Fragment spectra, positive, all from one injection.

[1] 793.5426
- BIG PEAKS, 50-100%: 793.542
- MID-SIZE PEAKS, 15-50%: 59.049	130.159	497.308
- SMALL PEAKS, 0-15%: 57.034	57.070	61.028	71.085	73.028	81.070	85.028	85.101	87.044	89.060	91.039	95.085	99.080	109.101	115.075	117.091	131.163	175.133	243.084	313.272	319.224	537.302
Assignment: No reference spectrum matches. Formula: undetermined. Low-mass fragments fit 130.159 C8H20N+, 117.091 C6H13O2+, 87.044 C4H7O2+, 59.049 C3H7O+, 57.034 C3H5O+. Retention time: 14.1 min.

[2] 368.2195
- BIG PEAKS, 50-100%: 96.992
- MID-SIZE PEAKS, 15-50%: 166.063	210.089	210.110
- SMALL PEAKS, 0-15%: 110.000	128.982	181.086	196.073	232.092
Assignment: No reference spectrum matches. Tentative formulas, best first: C16H35NO6P+ (75% of fragment height). Retention time: 14.1 min.

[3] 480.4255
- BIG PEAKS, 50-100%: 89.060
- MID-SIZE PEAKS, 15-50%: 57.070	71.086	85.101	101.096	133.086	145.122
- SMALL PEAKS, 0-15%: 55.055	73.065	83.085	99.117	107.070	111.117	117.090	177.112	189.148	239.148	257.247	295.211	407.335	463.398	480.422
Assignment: Main product ions: 101.096 C6H13O+, 71.086 C5H11+, 57.070 C4H9+. Tentatively CCCCCCCCCCCCOCCOCCOCCOCCOCCOCCCC or a related isomer (C26H54O6, [M+NH4]+). Confidence 0.69. Retention time: 14.1 min.
Candidates for C26H54O6 [M+NH4]+, with the chance of each: 69% CCCCCCCCCCCCOCCOCCOCCOCCOCCOCCCC; 31% something else

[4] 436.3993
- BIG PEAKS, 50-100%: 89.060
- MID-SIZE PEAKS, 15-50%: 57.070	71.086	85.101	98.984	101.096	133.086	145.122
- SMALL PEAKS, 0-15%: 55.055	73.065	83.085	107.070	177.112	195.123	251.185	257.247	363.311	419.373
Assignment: Fragments: 145.122 C8H17O2+, 101.096 C6H13O+, 71.086 C5H11+, 57.070 C4H9+. Tentatively 1-[2-[2-[2-(2-butoxyethoxy)ethoxy]ethoxy]ethoxy]dodecane, CCCCCCCCCCCCOCCOCCOCCOCCOCCCC or a related isomer (C24H50O5, [M+NH4]+). Confidence 0.66. Retention time: 14.1 min.
Candidates for C24H50O5 [M+NH4]+, with the chance of each: 66% 1-[2-[2-[2-(2-butoxyethoxy)ethoxy]ethoxy]ethoxy]dodecane, CCCCCCCCCCCCOCCOCCOCCOCCOCCCC; 34% something else

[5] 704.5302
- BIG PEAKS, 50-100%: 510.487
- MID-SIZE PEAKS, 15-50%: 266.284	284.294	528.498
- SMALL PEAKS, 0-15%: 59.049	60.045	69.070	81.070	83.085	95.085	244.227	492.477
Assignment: Peaks explained: 528.498 C32H66NO4+, 510.487 C32H64NO3+, 284.294 C18H38NO+, 266.284 C18H36N+. Tentatively Alpha-Galactouronosylceramide II, CCCCCCCCCCCCCCCC(O)C(COC1OC(C(=O)O)C(O)C(O)C1O)NC(=O)C(O)CCCCCCCCCCCC or a related isomer (C38H73NO10, [M+H]+). Confidence 0.70. Retention time: 14.2 min.
Candidates for C38H73NO10 [M+H]+, with the chance of each: 70% Alpha-Galactouronosylceramide II, CCCCCCCCCCCCCCCC(O)C(COC1OC(C(=O)O)C(O)C(O)C1O)NC(=O)C(O)CCCCCCCCCCCC; 30% something else

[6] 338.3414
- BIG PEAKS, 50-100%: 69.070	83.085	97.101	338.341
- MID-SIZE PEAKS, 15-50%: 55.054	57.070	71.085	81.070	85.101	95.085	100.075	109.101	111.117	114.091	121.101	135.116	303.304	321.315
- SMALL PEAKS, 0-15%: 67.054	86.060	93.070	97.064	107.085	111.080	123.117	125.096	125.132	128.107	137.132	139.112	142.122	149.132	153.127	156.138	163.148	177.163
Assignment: Fragment formulas: 97.101 C7H13+, 83.085 C6H11+, 69.070 C5H9+. C22H44NO+; most likely C22H43NO as [M+H]+. No structure assigned. Confidence 0.95. Retention time: 14.2 min.

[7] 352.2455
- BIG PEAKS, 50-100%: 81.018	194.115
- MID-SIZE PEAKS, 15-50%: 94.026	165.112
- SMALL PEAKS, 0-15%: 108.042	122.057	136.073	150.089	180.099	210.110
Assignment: Fragments: 210.110 C9H17NNaO3+, 194.115 C9H17NNaO2+, 165.112 C7H17O4+, 150.089 C7H13NNaO+, 94.026 C3H5NNaO+, 81.018 CH5O4+. C18H35NNaO4+; most likely C18H35NO4 as [M+Na]+. No structure assigned. Confidence 0.78. Retention time: 14.1 min.
Candidates for C18H35NO4 [M+Na]+, with the chance of each: 19% CCCCCCCCC1OOC(CCCCCCCC(N)=O)O1 (in silico); 81% something else

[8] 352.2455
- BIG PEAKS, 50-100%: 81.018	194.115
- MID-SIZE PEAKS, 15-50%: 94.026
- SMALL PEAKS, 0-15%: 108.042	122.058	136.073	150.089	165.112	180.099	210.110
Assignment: Peaks explained: 194.115 C9H17NNaO2+, 165.112 C7H17O4+, 94.026 C3H5NNaO+, 81.018 CH5O4+. C18H35NNaO4+; most likely C18H35NO4 as [M+Na]+. No structure assigned. Confidence 0.78. Retention time: 14.2 min.
Candidates for C18H35NO4 [M+Na]+, with the chance of each: 19% CCCCCCCCC1OOC(CCCCCCCC(N)=O)O1 (in silico); 81% something else

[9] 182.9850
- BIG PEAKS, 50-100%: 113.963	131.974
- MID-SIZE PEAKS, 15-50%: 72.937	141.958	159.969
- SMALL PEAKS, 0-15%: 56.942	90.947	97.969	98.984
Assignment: Likely inorganic or metal-containing ion. Confidence 0.80. Retention time: 14.2 min.

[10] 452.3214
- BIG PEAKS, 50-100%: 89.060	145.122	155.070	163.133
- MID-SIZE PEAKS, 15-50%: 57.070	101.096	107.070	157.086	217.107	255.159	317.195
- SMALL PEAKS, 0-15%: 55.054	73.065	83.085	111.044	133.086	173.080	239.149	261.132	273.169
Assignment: Fragment formulas: 155.070 C8H11O3+, 89.060 C4H9O2+. [M+NH4]+ of C22H42O8, probably Bis[2-(2-butoxyethoxy)ethyl] hexandioate, CCCCOCCOCCOC(=O)CCCCC(=O)OCCOCCOCCCC. Confidence 0.71. Retention time: 14.1 min.
Candidates for C22H42O8 [M+NH4]+, with the chance of each: 71% Bis[2-(2-butoxyethoxy)ethyl] hexandioate, CCCCOCCOCCOC(=O)CCCCC(=O)OCCOCCOCCCC; 29% something else

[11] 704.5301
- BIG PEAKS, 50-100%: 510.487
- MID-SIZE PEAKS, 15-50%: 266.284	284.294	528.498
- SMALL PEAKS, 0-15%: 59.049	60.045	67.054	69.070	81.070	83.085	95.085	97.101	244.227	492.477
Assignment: Fragment formulas: 510.487 C32H64NO3+, 284.294 C18H38NO+, 266.284 C18H36N+. Tentatively Alpha-Galactouronosylceramide II, CCCCCCCCCCCCCCCC(O)C(COC1OC(C(=O)O)C(O)C(O)C1O)NC(=O)C(O)CCCCCCCCCCCC or a related isomer (C38H73NO10, [M+H]+). Confidence 0.70. Retention time: 14.1 min.
Candidates for C38H73NO10 [M+H]+, with the chance of each: 70% Alpha-Galactouronosylceramide II, CCCCCCCCCCCCCCCC(O)C(COC1OC(C(=O)O)C(O)C(O)C1O)NC(=O)C(O)CCCCCCCCCCCC; 30% something else

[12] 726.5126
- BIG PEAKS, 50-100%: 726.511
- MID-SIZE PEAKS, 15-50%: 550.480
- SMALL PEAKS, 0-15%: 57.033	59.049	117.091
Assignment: C38H73NNaO10+; most likely C38H73NO10 as [M+Na]+. No structure assigned. A better scan would help confirm this. Confidence 0.75. Retention time: 14.1 min.
Candidates for C38H73NO10 [M+Na]+, with the chance of each: 28% Alpha-Galactouronosylceramide II, CCCCCCCCCCCCCCCC(O)C(COC1OC(C(=O)O)C(O)C(O)C1O)NC(=O)C(O)CCCCCCCCCCCC; 5% CCCCCCCCCCCCCCC(O)C(O)C(COC1OC(C(=O)O)C(O)C(O)C1O)NC(=O)CCCCCCCCCCCCC (in silico); 67% something else

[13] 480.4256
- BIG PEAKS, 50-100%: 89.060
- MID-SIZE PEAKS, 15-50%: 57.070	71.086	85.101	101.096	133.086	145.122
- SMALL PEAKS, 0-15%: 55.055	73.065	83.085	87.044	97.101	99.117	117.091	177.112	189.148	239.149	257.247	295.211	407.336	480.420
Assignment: Fragments: 101.096 C6H13O+, 85.101 C6H13+, 71.086 C5H11+, 57.070 C4H9+. Tentatively CCCCCCCCCCCCOCCOCCOCCOCCOCCOCCCC or a related isomer (C26H54O6, [M+NH4]+). Class: Organooxygen compounds. Confidence 0.69. Retention time: 14.2 min.
Candidates for C26H54O6 [M+NH4]+, with the chance of each: 69% CCCCCCCCCCCCOCCOCCOCCOCCOCCOCCCC; 31% something else

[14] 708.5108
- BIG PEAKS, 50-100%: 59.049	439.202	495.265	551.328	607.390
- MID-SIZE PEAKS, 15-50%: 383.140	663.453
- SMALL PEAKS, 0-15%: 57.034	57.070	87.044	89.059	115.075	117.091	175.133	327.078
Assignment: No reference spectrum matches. Formula: undetermined. Losses from the precursor: C2H7N to 663.453. Low-mass fragments fit 117.091 C6H13O2+, 115.075 C6H11O2+, 87.044 C4H7O2+, 59.049 C3H7O+, 57.034 C3H5O+. Retention time: 14.2 min.

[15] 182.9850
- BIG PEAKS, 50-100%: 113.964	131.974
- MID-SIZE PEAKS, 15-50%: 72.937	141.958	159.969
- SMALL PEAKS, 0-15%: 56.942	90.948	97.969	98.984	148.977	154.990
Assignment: Likely inorganic or metal-containing ion. Confidence 0.80. Retention time: 14.1 min.

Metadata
Source given for the study: environmental samples
Material: algae extract
Method: laboratory 16
Extract: PPL solid-phase extraction
Study: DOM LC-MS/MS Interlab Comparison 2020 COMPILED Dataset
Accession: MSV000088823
